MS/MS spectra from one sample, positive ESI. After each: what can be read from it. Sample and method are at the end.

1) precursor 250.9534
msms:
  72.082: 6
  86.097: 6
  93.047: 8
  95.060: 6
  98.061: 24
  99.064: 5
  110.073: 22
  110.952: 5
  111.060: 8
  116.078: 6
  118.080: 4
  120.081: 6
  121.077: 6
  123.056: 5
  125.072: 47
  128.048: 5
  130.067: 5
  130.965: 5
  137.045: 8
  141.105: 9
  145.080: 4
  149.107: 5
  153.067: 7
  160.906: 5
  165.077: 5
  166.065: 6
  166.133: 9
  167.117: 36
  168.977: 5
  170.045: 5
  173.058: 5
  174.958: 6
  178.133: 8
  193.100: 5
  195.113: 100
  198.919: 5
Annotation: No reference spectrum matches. No confident formula. RT = 32 s

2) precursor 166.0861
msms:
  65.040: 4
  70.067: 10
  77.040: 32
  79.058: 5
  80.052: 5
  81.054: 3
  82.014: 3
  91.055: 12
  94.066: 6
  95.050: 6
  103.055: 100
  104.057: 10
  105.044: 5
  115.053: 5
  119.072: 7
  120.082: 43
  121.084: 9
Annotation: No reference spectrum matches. No confident formula. Losses from the precursor: CH2O2 to 120.082, C2H5NO2 to 91.055. By mass alone: 103.055 C8H7+, 95.050 C6H7O+, 94.066 C6H8N+. RT = 32 s

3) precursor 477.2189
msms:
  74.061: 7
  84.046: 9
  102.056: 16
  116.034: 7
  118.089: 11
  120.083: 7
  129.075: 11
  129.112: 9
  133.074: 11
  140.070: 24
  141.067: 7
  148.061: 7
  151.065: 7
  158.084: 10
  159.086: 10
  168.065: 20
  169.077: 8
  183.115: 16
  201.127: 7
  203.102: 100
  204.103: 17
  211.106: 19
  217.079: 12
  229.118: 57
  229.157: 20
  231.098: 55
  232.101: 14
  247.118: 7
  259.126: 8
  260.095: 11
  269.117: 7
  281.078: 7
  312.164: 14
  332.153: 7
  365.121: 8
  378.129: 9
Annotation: Likely formula C19H32N4O10 ([M+H]+, ion C19H33N4O10+). This scan alone may not settle the call. (p = 0.88). RT = 53 s.
Peak assignments: 378.129: C17H20N3O7+ loss of C2H13NO3; 365.121: C13H21N2O10+; 312.164: C12H26NO8+; 269.117: C17H17O3+; 259.126: C6H19N4O7+; 231.098: C9H15N2O5+; 229.157: C14H19N3+•; 229.118: C10H17N2O4+; 203.102: C8H15N2O4+; 201.127: C14H17O+; 168.065: C8H10NO3+; 158.084: C10H10N2+•; 148.061: C5H10NO4+; 141.067: C6H9N2O2+; 140.070: C7H10NO2+; 116.034: C4H6NO3+; 102.056: C4H8NO2+
Structure candidates for C19H32N4O10 [M+H]+, most likely first: CC(C)C(NC(=O)C(CCC(=O)O)NC(=O)C(CCC(=O)O)NC(=O)C(N)C(C)O)C(=O)O (in silico): 12%; other: 88%

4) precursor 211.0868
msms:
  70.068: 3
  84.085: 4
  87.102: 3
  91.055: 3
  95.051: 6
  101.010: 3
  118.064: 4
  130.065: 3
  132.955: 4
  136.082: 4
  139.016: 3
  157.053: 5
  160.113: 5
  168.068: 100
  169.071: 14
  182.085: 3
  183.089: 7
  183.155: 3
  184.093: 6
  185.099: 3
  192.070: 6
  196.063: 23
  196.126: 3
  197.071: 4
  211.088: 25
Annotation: Likely formula C13H10N2O ([M+H]+, ion C13H11N2O+). This scan alone may not settle the call. (p = 0.90). RT = 54 s.
Peak assignments: 211.088: C13H11N2O+ (precursor); 197.071: C12H9N2O+ loss of CH2; 196.063: C12H8N2O+•; 168.068: C11H8N2+•
Structure candidates, most likely first: Pyocyanin, C[n+]1c2ccccc2nc2c([O-])cccc21 as [M+H]+: 9%; C[n+]1c2ccccc2nc2cc(O)ccc21 as [M]+: 5%; other: 86%

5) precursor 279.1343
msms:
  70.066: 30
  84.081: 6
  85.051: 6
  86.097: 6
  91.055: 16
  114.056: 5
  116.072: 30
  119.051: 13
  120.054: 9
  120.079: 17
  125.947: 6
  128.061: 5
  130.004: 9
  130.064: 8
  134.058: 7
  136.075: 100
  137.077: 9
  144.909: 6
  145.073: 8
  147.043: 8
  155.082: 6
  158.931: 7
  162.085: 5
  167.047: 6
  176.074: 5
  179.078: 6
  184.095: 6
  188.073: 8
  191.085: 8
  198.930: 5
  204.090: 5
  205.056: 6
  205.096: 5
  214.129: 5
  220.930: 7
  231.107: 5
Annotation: [M+H]+ of C14H18N2O4; a weak lead is tyrosyl-proline, NC(Cc1ccc(O)cc1)C(=O)N1CCCC1C(=O)O or something close to it. (p = 0.58). RT = 55 s.
Peak assignments: 205.096: C11H13N2O2+ loss of C3H6O2; 155.082: C7H11N2O2+; 147.043: C9H7O2+; 136.075: C8H10NO+; 116.072: C5H10NO2+; 91.055: C7H7+; 86.097: C5H12N+; 84.081: C5H10N+; 70.066: C4H8N+
Structure candidates for C14H18N2O4 [M+H]+, most likely first: tyrosyl-proline, NC(Cc1ccc(O)cc1)C(=O)N1CCCC1C(=O)O: 42%; NC(Cc1cccc(O)c1)C(=O)N1CCCC1C(=O)O (in silico): 3%; other: 55%

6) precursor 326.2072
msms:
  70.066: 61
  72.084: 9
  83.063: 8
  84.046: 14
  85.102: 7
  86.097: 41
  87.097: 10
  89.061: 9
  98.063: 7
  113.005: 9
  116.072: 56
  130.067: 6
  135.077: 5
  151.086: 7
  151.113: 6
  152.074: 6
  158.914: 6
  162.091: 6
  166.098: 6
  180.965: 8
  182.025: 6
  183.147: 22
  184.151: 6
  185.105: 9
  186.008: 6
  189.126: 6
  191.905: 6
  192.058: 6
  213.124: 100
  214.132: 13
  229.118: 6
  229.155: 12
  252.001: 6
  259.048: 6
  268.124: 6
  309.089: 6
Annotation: Likely formula C16H27N3O4 ([M+H]+, ion C16H28N3O4+). (p = 0.86). RT = 72 s.
Peak assignments: 229.155: C11H21N2O3+ loss of C5H7NO; 229.118: C10H17N2O4+ loss of C6H11N; 213.124: C10H17N2O3+; 166.098: C8H12N3O+; 162.091: C10H12NO+; 151.113: C10H15O+; 151.086: C8H11N2O+; 135.077: C4H11N2O3+; 116.072: C5H10NO2+; 86.097: C5H12N+; 85.102: C6H13+; 84.046: C4H6NO+
Structure candidates for C16H27N3O4 [M+H]+, most likely first: Ile-Pro-Pro, CCC(C)C(N)C(=O)N1CCCC1C(=O)N1CCCC1C(=O)O: 31%; Leu-Pro-Pro, CC(C)CC(N)C(=O)N1CCCC1C(=O)N1CCCC1C(=O)O: 26%; Pro-Ile-Pro, CCC(C)C(NC(=O)C1CCCN1)C(=O)N1CCCC1C(=O)O: 6%; other: 37%

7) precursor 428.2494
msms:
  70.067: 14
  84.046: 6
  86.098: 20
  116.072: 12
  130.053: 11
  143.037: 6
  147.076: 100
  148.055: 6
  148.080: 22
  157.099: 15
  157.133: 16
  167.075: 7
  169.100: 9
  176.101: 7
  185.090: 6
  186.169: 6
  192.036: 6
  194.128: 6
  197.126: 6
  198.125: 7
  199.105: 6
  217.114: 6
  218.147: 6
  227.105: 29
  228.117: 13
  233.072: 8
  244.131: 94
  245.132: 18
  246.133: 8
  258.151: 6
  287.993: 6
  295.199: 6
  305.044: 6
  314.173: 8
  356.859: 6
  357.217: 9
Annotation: Ion formula probably C19H34N5O6+. (p = 0.61). RT = 87 s.
Peak assignments: 295.199: C11H27N4O5+; 233.072: C15H9N2O+; 227.105: C13H13N3O+•; 199.105: C4H15N4O5+; 198.125: C9H16N3O2+; 157.133: C8H17N2O+; 147.076: C5H11N2O3+; 130.053: C8H6N2+•

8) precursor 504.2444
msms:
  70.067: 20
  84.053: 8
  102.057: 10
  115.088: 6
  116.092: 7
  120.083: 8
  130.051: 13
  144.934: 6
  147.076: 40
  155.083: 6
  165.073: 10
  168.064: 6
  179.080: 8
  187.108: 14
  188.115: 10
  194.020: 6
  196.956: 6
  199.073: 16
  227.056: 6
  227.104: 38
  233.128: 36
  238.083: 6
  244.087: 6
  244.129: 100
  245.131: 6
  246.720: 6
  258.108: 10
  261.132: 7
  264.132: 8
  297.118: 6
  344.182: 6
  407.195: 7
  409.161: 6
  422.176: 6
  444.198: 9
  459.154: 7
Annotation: Ion formula probably C24H34N5O7+. (p = 0.81). RT = 89 s.
Peak assignments: 344.182: C15H26N3O6+; 297.118: C12H17N4O5+; 258.108: C10H16N3O5+; 244.129: C10H18N3O4+; 244.087: C16H10N3+; 238.083: C10H12N3O4+; 233.128: C13H17N2O2+; 227.104: C10H15N2O4+; 199.073: C8H11N2O4+; 194.020: C7H4N3O4+; 188.115: C6H14N5O2+; 187.108: C8H15N2O3+; 147.076: C5H11N2O3+; 130.051: C5H8NO3+
Structure candidates for C24H33N5O7 [M+H]+, most likely first: NC(=O)CCC(NC(=O)C1CCCN1C(=O)C(Cc1ccc(O)cc1)NC(=O)C1CCCN1)C(=O)O (in silico): 9%; NC(=O)CCC(NC(=O)C1CCCN1C(=O)C(Cc1ccccc1O)NC(=O)C1CCCN1)C(=O)O (in silico): 3%; other: 88%

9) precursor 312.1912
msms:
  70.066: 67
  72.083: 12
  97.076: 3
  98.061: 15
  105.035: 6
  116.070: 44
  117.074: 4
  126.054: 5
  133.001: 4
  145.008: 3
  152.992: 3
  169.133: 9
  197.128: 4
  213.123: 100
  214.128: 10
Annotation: [M+H]+ of C15H25N3O4; probably Val-pro-pro, CC(C)C(N)C(=O)N1CCCC1C(=O)N1CCCC1C(=O)O or a near isomer. This scan alone may not settle the call. (p = 0.71). RT = 90 s.
Peak assignments: 213.123: C10H17N2O3+ loss of C5H9NO; 169.133: C9H17N2O+; 126.054: C6H8NO2+; 116.070: C5H10NO2+
Structure candidates for C15H25N3O4 [M+H]+, most likely first: Val-pro-pro, CC(C)C(N)C(=O)N1CCCC1C(=O)N1CCCC1C(=O)O: 71%; Pro-Val-Pro, CC(C)C(NC(=O)C1CCCN1)C(=O)N1CCCC1C(=O)O: 3%; other: 26%

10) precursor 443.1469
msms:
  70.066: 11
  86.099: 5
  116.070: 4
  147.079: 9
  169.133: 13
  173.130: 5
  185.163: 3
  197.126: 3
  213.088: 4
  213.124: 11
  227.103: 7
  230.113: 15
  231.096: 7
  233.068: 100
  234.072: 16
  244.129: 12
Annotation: Likely Pyocyanin, C[n+]1c2ccccc2nc2c([O-])cccc21 (C13H10N2O, [2M+Na]+). Another ion of the same compound would help confirm this. (p = 0.84). RT = 95 s.
Peak assignments: 233.068: C13H10N2NaO+; 70.066: C4H8N+

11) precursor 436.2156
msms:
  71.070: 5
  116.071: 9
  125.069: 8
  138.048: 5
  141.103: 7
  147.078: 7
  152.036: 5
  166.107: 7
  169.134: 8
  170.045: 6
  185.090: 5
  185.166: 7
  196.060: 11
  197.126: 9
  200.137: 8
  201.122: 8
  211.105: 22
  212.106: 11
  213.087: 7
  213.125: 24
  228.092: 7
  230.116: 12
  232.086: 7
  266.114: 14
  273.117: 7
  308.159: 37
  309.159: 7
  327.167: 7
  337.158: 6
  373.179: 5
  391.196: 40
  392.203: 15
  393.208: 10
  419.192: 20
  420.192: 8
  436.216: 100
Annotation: Ion formula probably C18H31N5NaO6+. (p = 0.57). RT = 99 s.
Peak assignments: 436.216: C18H31N5NaO6+ (precursor); 419.192: C18H28N4NaO6+ loss of NH3; 392.203: C17H29N4NaO5+•; 391.196: C17H28N4NaO5+ loss of CH3NO; 273.117: C8H18N4NaO5+; 230.116: C12H17NNaO2+; 213.087: C9H13N2O4+; 201.122: C7H18N2NaO3+; 200.137: C7H19N3NaO2+; 185.166: C10H21N2O+; 185.090: C6H14N2NaO3+; 169.134: C9H17N2O+; 141.103: C7H13N2O+; 125.069: C4H10N2NaO+; 116.071: C5H10NO2+

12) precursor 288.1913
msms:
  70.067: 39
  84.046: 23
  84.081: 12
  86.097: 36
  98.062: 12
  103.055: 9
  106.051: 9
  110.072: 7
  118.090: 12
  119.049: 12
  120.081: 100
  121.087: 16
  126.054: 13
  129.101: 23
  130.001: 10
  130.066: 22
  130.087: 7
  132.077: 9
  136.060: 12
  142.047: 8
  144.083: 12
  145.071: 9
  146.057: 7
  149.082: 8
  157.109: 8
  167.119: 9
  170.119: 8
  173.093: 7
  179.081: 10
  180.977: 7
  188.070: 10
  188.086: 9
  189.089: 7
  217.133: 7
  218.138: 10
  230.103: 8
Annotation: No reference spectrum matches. No confident formula. By mass alone: 121.087 C5H13O3+, 120.081 C8H10N+, 86.097 C5H12N+, 84.081 C5H10N+. RT = 116 s

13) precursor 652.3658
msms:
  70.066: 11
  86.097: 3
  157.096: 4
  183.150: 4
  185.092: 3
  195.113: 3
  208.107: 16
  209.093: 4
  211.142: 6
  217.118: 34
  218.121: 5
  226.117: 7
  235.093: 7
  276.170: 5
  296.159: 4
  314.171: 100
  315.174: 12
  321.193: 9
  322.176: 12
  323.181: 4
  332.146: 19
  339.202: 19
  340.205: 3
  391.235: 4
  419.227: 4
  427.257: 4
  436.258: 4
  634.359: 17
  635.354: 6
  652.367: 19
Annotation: Likely formula C30H49N7O9 ([M+H]+, ion C30H50N7O9+). (p = 0.90). RT = 123 s.
Peak assignments: 652.367: C30H50N7O9+ (precursor); 634.359: C30H48N7O8+ loss of H2O; 276.170: C15H22N3O2+; 217.118: C9H17N2O4+; 208.107: C10H14N3O2+; 157.096: C7H13N2O2+
Structure candidates for C30H49N7O9 [M+H]+, most likely first: CC(C)CC(NC(=O)C1CCCN1C(=O)C(N)CCC(N)=O)C(=O)N1CCCC1C(=O)N1CCCC1C(=O)NC(C(=O)O)C(C)O (in silico): 13%; other: 87%

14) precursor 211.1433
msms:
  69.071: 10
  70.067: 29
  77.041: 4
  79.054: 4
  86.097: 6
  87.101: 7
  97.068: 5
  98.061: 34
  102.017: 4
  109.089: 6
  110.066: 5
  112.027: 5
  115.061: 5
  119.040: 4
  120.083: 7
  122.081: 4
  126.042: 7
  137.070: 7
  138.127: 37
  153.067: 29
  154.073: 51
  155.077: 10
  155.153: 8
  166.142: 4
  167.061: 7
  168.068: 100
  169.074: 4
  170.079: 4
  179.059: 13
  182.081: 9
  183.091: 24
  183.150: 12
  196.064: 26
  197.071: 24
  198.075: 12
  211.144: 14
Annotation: Composition C11H19N2O2+; not identified further. RT = 129 s

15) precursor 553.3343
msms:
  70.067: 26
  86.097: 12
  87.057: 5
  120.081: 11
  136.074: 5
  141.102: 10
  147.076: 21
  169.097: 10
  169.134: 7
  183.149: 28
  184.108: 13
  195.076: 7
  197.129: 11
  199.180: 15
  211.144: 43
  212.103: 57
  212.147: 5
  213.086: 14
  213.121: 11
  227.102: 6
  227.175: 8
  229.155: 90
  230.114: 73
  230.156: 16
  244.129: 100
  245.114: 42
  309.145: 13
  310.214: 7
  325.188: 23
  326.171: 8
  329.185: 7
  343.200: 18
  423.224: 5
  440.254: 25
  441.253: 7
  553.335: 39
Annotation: Likely formula C26H44N6O7 ([M+H]+, ion C26H45N6O7+). (p = 0.71). RT = 142 s.
Peak assignments: 553.335: C26H45N6O7+ (precursor); 440.254: C25H34N3O4+; 423.224: C20H31N4O6+; 326.171: C15H24N3O5+; 325.188: C15H25N4O4+; 310.214: C16H28N3O3+; 309.145: C15H21N2O5+; 244.129: C10H18N3O4+; 230.114: C9H16N3O4+; 229.155: C11H21N2O3+; 227.175: C12H23N2O2+; 227.102: C10H15N2O4+; 213.121: C5H17N4O5+; 213.086: C9H13N2O4+; 212.103: C9H14N3O3+; 211.144: C11H19N2O2+; 199.180: C11H23N2O+; 197.129: C10H17N2O2+; 195.076: C9H11N2O3+; 184.108: C8H14N3O2+; 183.149: C10H19N2O+; 169.134: C9H17N2O+; 169.097: C8H13N2O2+; 147.076: C5H11N2O3+; 141.102: C7H13N2O+; 120.081: C8H10N+; 86.097: C5H12N+

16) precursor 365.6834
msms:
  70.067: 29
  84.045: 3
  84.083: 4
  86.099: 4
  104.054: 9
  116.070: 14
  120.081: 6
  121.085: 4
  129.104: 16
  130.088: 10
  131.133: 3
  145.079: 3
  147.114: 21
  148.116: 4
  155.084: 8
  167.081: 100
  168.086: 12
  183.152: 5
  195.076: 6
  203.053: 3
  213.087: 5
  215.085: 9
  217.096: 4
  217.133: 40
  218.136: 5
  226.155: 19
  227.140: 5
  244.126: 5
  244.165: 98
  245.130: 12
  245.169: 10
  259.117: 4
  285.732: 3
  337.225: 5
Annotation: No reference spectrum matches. No confident formula. By mass alone: 120.081 C8H10N+, 116.070 C5H10NO2+. RT = 168 s

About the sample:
Organism: Pseudomonas aeruginosa
Instrument: maXis
Strain: PA14
Method: Bruker maXis LC-MS/MS
Title: MIMB Feature Based Molecular Networking for Metabolite Annotation Sample Data
